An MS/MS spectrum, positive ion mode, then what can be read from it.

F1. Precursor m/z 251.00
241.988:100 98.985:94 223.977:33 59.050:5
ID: Reads as inorganic or metal-containing ion. Retention 2440 s.

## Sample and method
Sample origin: Geodermatophilaceae_bacterium
MS platform: Q Exactive
Preparation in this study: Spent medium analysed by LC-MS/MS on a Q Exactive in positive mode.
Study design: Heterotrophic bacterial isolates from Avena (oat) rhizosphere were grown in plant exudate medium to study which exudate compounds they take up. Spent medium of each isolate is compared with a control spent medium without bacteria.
Strain: URHA0031
Treatment: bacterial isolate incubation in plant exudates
Material: spent medium
Method: Q Exactive, positive mode, LC-MS/MS
Project: Avena isolates exudates uptake
Accession: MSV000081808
